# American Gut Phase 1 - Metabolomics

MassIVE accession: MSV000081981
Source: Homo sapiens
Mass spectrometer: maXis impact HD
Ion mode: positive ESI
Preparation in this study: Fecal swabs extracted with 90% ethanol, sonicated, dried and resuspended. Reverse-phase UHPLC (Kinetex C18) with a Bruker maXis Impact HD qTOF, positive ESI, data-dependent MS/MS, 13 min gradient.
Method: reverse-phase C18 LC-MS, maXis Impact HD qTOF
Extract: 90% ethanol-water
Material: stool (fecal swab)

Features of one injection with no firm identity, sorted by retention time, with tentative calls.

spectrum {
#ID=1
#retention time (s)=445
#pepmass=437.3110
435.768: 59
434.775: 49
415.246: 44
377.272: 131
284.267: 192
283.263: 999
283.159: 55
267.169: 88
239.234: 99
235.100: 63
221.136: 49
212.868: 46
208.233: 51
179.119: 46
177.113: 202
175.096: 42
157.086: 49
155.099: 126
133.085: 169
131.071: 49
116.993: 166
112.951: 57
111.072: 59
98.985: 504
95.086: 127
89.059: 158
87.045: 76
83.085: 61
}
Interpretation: Ion formula probably C22H45O8+. A better scan would help confirm this. Estimated probability 0.80.
Assigned peaks: 83.085 C6H11+; 87.045 C4H7O2+; 89.059 C4H9O2+; 95.086 C7H11+; 131.071 C6H11O3+; 157.086 C8H13O3+; 175.096 C8H15O4+; 283.263 C18H35O2+

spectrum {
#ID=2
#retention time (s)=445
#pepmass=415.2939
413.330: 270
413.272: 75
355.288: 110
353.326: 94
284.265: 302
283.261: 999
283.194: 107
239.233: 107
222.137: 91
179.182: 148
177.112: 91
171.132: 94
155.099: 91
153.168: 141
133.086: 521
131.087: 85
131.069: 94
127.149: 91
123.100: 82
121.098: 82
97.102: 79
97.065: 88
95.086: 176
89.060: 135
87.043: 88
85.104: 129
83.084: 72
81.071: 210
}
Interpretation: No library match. No confident formula. Low-mass fragments fit 97.065 C6H9O+, 95.086 C7H11+, 89.060 C4H9O2+, 87.043 C4H7O2+, 83.084 C6H11+.

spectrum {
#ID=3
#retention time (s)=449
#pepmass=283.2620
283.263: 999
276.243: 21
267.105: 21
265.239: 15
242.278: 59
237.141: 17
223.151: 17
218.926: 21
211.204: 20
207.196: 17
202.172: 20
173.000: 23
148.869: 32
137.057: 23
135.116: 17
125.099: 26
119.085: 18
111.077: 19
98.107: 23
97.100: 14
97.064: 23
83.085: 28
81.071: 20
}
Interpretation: The ion is C18H35O2+. A better scan would help confirm this.

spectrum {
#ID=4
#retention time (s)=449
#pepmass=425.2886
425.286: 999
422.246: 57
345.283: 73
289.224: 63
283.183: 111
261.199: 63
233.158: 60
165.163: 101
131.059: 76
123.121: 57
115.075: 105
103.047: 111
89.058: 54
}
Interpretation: Ion formula probably C22H42NaO6+. A better scan would help confirm this.

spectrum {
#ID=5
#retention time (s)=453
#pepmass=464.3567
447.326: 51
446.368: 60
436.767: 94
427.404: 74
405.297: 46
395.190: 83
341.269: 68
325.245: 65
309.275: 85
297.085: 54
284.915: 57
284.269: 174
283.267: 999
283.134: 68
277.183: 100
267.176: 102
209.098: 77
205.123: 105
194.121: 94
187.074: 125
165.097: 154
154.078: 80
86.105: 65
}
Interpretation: Ion formula probably C24H50NO7+. A better scan would help confirm this.

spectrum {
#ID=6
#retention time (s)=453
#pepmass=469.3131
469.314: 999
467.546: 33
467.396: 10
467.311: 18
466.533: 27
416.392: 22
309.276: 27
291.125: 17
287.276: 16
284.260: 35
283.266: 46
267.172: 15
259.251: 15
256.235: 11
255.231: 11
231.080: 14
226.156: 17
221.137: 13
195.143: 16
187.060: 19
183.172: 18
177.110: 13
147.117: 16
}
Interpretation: Ion formula probably C24H46NaO7+. This ion alone may not settle the call.

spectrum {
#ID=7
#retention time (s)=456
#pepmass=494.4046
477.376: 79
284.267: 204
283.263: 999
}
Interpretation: The ion is C26H56NO7+. Some main peaks are unassigned, so the spectrum may be mixed.

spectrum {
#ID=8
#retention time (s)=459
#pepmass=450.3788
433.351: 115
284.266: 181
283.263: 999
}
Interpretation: The ion is C24H52NO6+. Some main peaks are unassigned, so the spectrum may be mixed.

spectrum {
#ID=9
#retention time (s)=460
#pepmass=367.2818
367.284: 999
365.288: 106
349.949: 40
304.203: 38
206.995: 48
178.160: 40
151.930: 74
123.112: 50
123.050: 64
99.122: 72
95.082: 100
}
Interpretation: Ion formula probably C20H40NaO4+. A better scan would help confirm this.

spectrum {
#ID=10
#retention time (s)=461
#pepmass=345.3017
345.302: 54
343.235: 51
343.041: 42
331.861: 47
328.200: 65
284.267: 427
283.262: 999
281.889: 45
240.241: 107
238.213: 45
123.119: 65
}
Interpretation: [M+H]+ of C20H40O4; a weak lead is 2-(2-hydroxyethoxy)ethyl hexadecanoate, CCCCCCCCCCCCCCCC(=O)OCCOCCO or something close to it. Likely class: Fatty Acyls. A better scan would help confirm this. Estimated probability 0.55.
Possible structures for C20H40O4 [M+H]+ (probability): 0.55 2-(2-hydroxyethoxy)ethyl hexadecanoate, CCCCCCCCCCCCCCCC(=O)OCCOCCO; 0.45 something else
Assigned peaks: 283.262 C18H35O2+ (loss of C2H6O2); 345.302 C20H41O4+ precursor

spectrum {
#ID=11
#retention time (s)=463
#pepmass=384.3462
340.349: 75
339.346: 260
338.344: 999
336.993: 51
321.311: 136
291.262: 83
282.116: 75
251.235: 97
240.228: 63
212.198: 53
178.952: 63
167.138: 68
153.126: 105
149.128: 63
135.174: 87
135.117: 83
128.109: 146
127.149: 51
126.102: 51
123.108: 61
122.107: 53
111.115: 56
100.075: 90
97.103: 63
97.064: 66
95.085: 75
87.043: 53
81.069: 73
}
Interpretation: Ion formula probably C23H46NO3+.

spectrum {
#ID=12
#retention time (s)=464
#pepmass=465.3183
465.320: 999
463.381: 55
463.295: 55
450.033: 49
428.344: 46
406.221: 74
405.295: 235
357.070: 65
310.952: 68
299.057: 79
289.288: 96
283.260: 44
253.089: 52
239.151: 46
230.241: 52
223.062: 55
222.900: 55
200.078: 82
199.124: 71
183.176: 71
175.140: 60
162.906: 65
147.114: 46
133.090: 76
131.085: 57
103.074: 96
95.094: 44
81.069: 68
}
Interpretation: Ion formula probably C27H45O6+. A better scan would help confirm this.

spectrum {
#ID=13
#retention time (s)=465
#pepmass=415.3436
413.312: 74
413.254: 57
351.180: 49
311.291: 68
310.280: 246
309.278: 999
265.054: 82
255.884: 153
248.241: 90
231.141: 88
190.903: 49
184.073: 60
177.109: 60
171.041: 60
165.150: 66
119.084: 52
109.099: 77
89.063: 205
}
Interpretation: [M+H]+ of C24H46O5; a weak lead is 2-[2-(2-hydroxyethoxy)ethoxy]ethyl (Z)-octadec-9-enoate, CCCCCCCCC=CCCCCCCCC(=O)OCCOCCOCCO or something close to it. A better scan would help confirm this. Estimated probability 0.55.
Possible structures for C24H46O5 [M+H]+ (probability): 0.55 2-[2-(2-hydroxyethoxy)ethoxy]ethyl (Z)-octadec-9-enoate, CCCCCCCCC=CCCCCCCCC(=O)OCCOCCOCCO; 0.45 something else
Assigned peaks: 309.278 C20H37O2+

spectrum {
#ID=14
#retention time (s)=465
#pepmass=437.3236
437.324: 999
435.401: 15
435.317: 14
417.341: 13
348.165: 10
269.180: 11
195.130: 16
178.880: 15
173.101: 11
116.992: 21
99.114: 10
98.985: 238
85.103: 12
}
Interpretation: Ion formula probably C24H46NaO5+. This ion alone may not settle the call. Estimated probability 0.70.

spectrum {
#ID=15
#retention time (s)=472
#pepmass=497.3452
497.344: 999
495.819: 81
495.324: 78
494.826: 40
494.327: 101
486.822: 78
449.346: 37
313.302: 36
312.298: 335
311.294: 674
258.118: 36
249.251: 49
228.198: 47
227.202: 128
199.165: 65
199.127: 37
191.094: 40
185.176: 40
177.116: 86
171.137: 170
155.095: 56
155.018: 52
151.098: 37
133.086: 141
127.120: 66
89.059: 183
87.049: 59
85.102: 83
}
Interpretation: Ion formula probably C28H49O7+. A better scan would help confirm this. Estimated probability 0.70.
Assigned peaks: 155.018 C3H7O7+; 171.137 C10H19O2+; 311.294 C20H39O2+; 497.344 C28H49O7+ precursor
